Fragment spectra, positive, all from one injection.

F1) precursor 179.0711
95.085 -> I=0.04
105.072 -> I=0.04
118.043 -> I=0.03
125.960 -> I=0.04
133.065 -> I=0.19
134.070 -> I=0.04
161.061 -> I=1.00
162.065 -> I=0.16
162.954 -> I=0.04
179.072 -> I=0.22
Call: Composition C10H11O3+; not identified further. May be an in-source fragment. RT 7.5 min.

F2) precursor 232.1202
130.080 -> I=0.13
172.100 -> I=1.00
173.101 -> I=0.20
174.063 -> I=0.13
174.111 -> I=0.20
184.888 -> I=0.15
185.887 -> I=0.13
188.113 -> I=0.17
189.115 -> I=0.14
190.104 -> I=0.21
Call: Neutral losses: HNCO to 189.115, C2H4O2 to 172.100. No formula scored well. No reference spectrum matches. RT 9.7 min.

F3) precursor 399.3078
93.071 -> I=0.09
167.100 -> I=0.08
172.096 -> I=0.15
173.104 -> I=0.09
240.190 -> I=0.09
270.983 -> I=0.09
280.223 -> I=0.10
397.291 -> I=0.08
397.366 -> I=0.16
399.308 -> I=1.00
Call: Low-mass fragments fit 93.071 C7H9+. No formula scored well. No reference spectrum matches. RT 9.8 min.

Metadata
Sample origin: Homo sapiens
MS platform: maXis
Preparation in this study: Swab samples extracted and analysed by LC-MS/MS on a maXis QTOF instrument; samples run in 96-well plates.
Sample metadata: material: skin of right hand
Title: Amazon skin and environmental samples
Tags: Amazon, skin, environment
